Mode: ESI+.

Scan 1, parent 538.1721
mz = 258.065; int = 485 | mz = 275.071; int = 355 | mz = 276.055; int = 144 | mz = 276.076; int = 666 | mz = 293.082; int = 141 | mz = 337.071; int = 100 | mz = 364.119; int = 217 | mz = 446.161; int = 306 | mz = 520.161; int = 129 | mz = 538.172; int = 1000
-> Tentative formulas, best first: C26H30ClN3NaO6+ (100% of fragment height). Losses from the precursor: H2O to 520.161. CE 25.

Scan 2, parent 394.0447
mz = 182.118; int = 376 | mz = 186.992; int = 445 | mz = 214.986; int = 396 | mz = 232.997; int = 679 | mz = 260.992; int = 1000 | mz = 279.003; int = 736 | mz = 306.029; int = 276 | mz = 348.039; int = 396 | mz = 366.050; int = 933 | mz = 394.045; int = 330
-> Tentative formulas, best first: C13H16NO11S+ (88% of fragment height). If right, neutral C13H15NO11S, [M+H]+. Under C13H16NO11S+: main product ions: 366.050 C12H16NO10S+, 348.039 C12H14NO9S+, 306.029 C10H12NO8S+, 279.003 C5H11O11S+, 260.992 C5H9O10S+, 232.997 C4H9O9S+, 214.986 C4H7O8S+, 186.992 C3H7O7S+, 182.118 C10H16NO2+. Losses from the precursor: CO to 366.050, CH2O2 to 348.039. CE 20.

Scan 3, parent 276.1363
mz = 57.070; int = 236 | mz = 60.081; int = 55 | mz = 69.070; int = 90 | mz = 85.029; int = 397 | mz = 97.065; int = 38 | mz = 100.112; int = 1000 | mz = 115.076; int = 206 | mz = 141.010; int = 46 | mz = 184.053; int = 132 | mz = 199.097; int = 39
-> Tentative formulas, best first: C12H23NO4P+ (88% of fragment height). Under C12H23NO4P+: assigned ions: 100.112 C6H14N+, 69.070 C5H9+, 60.081 C3H10N+, 57.070 C4H9+. CE 30.

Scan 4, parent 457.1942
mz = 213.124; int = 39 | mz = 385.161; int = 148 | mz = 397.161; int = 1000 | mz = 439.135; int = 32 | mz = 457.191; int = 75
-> Tentative formulas, best first: C20H33N4O4S2+ (62% of fragment height). CE 15.

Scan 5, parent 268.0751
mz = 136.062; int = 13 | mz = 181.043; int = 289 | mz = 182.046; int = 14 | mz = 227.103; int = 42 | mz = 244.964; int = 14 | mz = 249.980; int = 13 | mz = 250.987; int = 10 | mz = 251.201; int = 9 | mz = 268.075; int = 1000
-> Tentative formulas, best first: C11H14N3O3S+ (33% of fragment height). CE 10.

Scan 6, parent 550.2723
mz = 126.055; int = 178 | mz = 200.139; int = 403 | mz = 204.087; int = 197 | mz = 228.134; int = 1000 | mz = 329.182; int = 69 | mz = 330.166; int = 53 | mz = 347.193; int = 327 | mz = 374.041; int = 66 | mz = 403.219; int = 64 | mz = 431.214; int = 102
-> Losses from the precursor: C8H13NO5 to 347.193. By mass alone: 126.055 C6H8NO2+. CE 20.

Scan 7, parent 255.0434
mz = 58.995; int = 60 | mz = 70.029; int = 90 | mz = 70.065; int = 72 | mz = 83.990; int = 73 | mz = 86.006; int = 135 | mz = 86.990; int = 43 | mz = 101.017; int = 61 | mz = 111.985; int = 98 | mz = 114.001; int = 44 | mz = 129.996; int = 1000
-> Ion C10H11N2O4S+, likely [M+H]+ of C10H10N2O4S; structure open. Likely class: Carboxylic acids and derivatives. CE 60.
Fragment ions: 58.995 C2H3S+; 70.029 C3H4NO+; 70.065 C4H8N+; 83.990 C3H2NS+; 86.006 C3H4NS+; 86.990 C3H3OS+; 101.017 C3H5N2S+; 111.985 C4H2NOS+; 114.001 C4H4NOS+; 129.996 C4H4NO2S+

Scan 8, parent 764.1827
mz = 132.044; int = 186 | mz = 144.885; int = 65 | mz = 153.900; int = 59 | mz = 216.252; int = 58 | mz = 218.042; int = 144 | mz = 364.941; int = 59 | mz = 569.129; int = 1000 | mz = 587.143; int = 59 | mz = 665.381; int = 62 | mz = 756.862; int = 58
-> Tentative composition C37H34NO17+. CE 15.
Fragment ions: 218.042 C8H10O7+•; 569.129 C28H25O13+

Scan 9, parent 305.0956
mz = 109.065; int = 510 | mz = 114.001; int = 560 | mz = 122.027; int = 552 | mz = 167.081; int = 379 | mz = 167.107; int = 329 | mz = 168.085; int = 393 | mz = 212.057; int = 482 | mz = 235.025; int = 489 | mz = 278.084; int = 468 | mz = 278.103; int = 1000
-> Losses from the precursor: HCN to 278.084. By mass alone: 167.107 C10H15O2+, 167.081 C8H11N2O2+, 109.065 C7H9O+. CE 15.

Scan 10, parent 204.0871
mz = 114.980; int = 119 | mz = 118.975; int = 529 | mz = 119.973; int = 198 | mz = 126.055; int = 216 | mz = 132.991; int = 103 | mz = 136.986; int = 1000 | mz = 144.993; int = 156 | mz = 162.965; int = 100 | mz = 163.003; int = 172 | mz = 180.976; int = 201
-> Tentative composition C8H14NO5+. Some main peaks are unassigned, so the spectrum may be mixed. CE 20.

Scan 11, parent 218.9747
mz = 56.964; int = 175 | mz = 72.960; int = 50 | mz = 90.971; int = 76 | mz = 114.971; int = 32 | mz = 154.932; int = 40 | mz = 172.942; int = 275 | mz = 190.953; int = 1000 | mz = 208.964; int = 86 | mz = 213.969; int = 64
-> Reads as inorganic or metal-containing ion. CE 30.

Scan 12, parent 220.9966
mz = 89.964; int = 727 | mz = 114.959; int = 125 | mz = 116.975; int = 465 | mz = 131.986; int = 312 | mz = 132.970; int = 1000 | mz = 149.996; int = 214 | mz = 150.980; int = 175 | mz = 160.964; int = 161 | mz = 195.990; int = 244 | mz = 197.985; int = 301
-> Reads as inorganic or metal-containing ion. CE 30.

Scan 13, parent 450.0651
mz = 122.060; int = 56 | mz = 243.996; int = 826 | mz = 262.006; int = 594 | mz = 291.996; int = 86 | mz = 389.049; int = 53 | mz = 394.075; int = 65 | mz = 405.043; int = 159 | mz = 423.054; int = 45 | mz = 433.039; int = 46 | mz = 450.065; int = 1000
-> Losses from the precursor: CH3NO to 405.043. By mass alone: 122.060 C7H8NO+. CE 20.

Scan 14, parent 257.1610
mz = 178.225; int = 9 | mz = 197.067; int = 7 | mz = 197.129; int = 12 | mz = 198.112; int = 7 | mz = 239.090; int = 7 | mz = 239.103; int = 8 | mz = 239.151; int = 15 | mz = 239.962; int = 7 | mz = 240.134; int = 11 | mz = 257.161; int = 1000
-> Ion C11H21N4O3+, likely [M+H]+ of C11H20N4O3; structure open. CE 10.
Fragment ions: 197.129 C10H17N2O2+ loss of CH4N2O; 198.112 C10H16NO3+ loss of CH5N3; 239.151 C11H19N4O2+ loss of H2O; 240.134 C11H18N3O3+ loss of NH3; 257.161 C11H21N4O3+ (precursor)

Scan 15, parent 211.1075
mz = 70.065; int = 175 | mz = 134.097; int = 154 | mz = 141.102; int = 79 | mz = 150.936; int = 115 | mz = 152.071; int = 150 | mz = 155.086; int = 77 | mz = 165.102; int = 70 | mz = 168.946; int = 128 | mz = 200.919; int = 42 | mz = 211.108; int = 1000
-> Ion C10H15N2O3+, likely [M+H]+ of C10H14N2O3; structure open. This scan alone may not settle the call. CE 20.
Structure candidates for C10H14N2O3 [M+H]+, most likely first: Cyclic-Pro-hyp, O=C1C2CC(O)CN2C(=O)C2CCCN12 0.34; CC(=O)N1C(=O)C2CCCN2C(=O)C1C 0.05; C=CCC1C(=O)N2CCCC2C(=O)N1O 0.03; other 0.58
Fragment ions: 70.065 C4H8N+; 134.097 C9H12N+ loss of CH3NO3; 141.102 C7H13N2O+ loss of C3H2O2; 152.071 C8H10NO2+ loss of C2H5NO; 165.102 C9H13N2O+ loss of CH2O2; 211.108 C10H15N2O3+ (precursor)

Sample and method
Source given for the study: Homo sapiens
Project: Recurrent unidentified spectra of human urine (consensus spectra)
